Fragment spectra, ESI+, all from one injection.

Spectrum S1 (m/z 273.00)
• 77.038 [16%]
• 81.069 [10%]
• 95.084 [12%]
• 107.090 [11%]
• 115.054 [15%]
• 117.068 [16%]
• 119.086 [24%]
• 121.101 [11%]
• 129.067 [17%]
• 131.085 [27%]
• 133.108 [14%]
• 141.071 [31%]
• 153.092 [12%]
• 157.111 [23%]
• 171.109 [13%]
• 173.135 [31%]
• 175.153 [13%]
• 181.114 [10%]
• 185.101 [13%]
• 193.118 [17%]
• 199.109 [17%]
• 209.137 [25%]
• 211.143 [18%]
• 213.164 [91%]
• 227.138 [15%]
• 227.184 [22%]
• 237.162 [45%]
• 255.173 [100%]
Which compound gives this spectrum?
Reads as inorganic or metal-containing ion. A better scan would help confirm this. (p = 0.78). RT 17.1 min.

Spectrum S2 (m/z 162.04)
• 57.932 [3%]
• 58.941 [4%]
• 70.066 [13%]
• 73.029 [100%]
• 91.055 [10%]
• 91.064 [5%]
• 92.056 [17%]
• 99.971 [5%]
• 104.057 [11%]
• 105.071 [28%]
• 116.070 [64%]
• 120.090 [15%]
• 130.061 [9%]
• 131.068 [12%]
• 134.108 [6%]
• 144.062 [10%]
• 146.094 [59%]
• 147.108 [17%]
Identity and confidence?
Small ions: 73.029 C3H5O2+. No formula scored well. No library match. RT 17.1 min.

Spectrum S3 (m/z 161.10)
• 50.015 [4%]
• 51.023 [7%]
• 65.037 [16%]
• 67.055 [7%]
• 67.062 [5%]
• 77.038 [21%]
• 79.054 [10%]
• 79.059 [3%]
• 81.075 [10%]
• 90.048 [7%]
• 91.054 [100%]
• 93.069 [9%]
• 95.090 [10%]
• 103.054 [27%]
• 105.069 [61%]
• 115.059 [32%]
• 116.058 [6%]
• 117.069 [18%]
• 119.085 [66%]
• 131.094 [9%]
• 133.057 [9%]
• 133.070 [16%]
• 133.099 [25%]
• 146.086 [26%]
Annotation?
No formula scored well. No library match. RT 17.2 min.

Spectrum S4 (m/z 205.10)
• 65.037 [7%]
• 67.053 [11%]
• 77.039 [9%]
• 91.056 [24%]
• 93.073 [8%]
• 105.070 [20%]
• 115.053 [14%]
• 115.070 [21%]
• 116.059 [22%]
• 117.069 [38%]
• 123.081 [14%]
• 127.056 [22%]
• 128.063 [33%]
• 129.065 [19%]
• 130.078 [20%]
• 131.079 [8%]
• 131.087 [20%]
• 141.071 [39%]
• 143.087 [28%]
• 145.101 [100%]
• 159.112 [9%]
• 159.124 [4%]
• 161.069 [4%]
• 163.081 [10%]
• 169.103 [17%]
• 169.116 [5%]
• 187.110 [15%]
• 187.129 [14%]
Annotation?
Small ions: 105.070 C8H9+, 77.039 C6H5+. No formula scored well. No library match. RT 17.2 min.

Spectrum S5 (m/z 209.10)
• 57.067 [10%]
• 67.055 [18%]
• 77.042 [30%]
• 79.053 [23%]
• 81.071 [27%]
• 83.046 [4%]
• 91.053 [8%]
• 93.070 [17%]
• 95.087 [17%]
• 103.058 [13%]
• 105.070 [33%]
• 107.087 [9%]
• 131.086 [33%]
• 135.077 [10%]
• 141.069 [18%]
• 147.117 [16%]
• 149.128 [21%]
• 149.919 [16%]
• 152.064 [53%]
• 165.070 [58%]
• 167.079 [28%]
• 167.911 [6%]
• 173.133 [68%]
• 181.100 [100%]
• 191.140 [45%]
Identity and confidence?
Reads as inorganic or metal-containing ion. A better scan would help confirm this. (p = 0.78). RT 17.2 min.

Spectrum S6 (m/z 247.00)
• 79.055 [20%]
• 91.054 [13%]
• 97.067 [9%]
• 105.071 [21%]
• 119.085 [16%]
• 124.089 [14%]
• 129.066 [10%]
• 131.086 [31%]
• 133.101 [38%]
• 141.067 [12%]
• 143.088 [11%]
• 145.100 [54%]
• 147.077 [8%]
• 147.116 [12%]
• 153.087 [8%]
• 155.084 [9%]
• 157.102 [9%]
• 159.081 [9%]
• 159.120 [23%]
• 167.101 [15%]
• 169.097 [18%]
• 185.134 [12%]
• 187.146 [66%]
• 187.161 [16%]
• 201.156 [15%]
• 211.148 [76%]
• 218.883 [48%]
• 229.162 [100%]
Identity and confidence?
Reads as inorganic or metal-containing ion. A better scan would help confirm this. (p = 0.78). RT 17.2 min.

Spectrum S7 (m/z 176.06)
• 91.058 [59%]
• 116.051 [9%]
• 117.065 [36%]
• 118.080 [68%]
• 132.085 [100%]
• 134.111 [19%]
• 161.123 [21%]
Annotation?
Reads as inorganic or metal-containing ion. A better scan would help confirm this. (p = 0.78). RT 17.2 min.

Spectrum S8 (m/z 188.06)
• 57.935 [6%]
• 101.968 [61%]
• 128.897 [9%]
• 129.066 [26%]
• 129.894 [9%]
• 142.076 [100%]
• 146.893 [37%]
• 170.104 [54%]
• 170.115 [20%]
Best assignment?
Reads as inorganic or metal-containing ion. A better scan would help confirm this. (p = 0.78). RT 17.2 min.

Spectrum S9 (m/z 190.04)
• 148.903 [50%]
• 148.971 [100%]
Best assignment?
Reads as inorganic or metal-containing ion. A better scan would help confirm this. (p = 0.78). RT 17.3 min.

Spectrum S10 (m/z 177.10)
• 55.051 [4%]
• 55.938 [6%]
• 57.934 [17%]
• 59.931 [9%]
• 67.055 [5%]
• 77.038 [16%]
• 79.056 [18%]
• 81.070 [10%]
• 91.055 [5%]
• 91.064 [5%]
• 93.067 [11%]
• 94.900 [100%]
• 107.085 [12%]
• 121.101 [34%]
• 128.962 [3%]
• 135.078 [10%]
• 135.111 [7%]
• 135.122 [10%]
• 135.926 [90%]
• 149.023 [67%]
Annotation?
Small ions: 81.070 C6H9+, 77.038 C6H5+. No formula scored well. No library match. RT 17.3 min.

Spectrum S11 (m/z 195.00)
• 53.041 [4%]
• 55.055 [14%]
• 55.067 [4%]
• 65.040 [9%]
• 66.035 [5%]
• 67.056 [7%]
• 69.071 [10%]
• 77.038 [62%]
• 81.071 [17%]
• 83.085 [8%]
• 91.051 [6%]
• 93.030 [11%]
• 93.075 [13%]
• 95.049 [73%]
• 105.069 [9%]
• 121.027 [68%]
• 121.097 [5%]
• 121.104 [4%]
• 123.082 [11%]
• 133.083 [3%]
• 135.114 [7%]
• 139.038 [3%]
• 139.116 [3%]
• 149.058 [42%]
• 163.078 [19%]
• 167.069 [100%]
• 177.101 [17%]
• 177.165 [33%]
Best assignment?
No formula scored well. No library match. RT 17.3 min.

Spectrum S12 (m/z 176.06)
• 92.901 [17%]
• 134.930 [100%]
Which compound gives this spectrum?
Reads as inorganic or metal-containing ion. A better scan would help confirm this. (p = 0.78). RT 17.4 min.

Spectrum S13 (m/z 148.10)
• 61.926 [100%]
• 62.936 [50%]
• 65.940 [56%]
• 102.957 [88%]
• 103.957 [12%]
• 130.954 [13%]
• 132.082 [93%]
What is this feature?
Reads as inorganic or metal-containing ion. (p = 0.80). RT 17.4 min.

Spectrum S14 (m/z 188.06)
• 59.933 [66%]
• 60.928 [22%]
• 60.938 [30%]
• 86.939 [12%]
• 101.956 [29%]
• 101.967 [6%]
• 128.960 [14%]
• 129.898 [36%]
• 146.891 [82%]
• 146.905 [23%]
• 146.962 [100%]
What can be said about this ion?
Reads as inorganic or metal-containing ion. (p = 0.80). RT 17.5 min.

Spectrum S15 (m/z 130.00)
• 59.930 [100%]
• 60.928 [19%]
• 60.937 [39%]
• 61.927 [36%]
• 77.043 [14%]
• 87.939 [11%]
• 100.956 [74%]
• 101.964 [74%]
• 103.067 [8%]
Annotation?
Reads as inorganic or metal-containing ion. (p = 0.80). RT 17.6 min.

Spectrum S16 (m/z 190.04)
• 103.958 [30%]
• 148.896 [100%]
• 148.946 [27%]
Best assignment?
Reads as inorganic or metal-containing ion. A better scan would help confirm this. (p = 0.78). RT 17.6 min.

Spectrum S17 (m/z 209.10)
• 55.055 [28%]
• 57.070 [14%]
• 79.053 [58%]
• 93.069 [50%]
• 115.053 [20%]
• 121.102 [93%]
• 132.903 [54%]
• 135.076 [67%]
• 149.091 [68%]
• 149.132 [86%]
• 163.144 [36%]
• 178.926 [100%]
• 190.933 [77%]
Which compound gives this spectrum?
Reads as inorganic or metal-containing ion. A better scan would help confirm this. (p = 0.78). RT 17.6 min.

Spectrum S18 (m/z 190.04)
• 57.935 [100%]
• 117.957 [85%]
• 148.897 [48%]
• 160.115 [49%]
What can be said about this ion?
Reads as inorganic or metal-containing ion. A better scan would help confirm this. (p = 0.78). RT 17.7 min.

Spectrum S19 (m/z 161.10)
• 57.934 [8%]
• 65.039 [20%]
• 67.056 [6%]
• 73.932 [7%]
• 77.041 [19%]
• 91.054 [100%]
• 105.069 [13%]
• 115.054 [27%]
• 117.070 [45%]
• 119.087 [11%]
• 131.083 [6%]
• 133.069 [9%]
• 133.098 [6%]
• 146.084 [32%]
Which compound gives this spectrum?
No formula scored well. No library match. RT 17.7 min.

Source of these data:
Sample origin: Mus musculus
MS platform: ABI Sciex 5600 TripleTOF
Run details: genotype: Ahr heterozygous (Ahr+/-); material: serum; treatment: none (chow diet); chromatography: Reversed phase; ACQUITY UPLC BEH C18 (100 x 2.1mm,1.7um)
Title: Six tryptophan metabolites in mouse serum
